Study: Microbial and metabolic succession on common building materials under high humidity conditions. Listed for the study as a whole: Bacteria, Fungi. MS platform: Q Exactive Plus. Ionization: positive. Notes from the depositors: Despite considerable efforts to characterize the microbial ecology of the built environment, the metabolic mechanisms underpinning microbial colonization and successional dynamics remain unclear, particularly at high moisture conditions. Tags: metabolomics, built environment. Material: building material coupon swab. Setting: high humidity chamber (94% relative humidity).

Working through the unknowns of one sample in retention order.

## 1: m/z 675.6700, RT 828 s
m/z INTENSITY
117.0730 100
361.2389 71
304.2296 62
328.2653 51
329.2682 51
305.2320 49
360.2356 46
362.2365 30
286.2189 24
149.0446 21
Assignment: Best ion formula, uncertain: C44H87N2O2+. This scan alone may not settle the call.

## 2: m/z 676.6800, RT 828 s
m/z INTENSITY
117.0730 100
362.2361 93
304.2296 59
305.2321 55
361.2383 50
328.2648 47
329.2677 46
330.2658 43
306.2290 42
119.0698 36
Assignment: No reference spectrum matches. No confident formula. Fragments with one fitting formula: 119.0698 C5H11O3+.

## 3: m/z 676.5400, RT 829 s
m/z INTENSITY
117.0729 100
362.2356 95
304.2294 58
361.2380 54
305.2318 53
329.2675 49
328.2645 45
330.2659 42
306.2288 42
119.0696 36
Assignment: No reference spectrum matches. No confident formula. Fragments with one fitting formula: 119.0696 C5H11O3+.

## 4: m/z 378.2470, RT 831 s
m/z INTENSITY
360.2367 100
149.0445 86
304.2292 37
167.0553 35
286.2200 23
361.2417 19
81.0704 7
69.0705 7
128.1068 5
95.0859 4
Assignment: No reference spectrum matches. No confident formula. Precursor loses H2O to 360.2367. Fragments with one fitting formula: 81.0704 C6H9+, 69.0705 C5H9+.

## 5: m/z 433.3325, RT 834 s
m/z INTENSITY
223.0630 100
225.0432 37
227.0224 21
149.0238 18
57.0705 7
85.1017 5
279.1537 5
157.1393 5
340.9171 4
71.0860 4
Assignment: Best ion formula, uncertain: C27H45O4+. This spectrum alone may not be enough to confirm it. Some main peaks are unassigned, so the spectrum may be mixed.

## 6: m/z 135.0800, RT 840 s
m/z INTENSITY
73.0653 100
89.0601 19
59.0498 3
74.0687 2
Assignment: Ion formula C9H11O+; adduct and structure open.

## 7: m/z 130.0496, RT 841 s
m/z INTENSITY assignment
84.0447 100 C4H6NO+ loss of CH2O2
89.0600 27
115.9639 18
130.0498 17 C5H8NO3+ precursor
88.0762 14
88.0046 14
73.0654 11
97.0098 10
88.1123 10
75.0265 3
Assignment: Ion C5H8NO3+, likely [M+H]+ of C5H7NO3; structure open. Estimated probability 0.86.

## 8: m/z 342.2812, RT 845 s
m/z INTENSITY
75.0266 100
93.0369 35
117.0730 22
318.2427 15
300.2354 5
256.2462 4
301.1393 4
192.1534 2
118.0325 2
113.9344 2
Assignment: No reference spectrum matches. Tentative formulas, best first: C20H40NOS+ (62% of fragment height).

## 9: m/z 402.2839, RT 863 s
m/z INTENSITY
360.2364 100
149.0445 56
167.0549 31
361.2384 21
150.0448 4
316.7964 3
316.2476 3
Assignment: Likely siloxane background ion. Estimated probability 0.95.

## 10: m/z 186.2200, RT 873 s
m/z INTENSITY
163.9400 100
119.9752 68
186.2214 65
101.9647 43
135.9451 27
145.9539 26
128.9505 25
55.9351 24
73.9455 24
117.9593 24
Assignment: Best ion formula, uncertain: C12H28N+. Some main peaks are unassigned, so the spectrum may be mixed.

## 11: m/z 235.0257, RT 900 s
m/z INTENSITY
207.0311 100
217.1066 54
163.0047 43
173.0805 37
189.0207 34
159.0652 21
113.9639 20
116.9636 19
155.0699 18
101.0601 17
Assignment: Reads as iron adduct ion (FeC7H15O5+). Estimated probability 0.90.
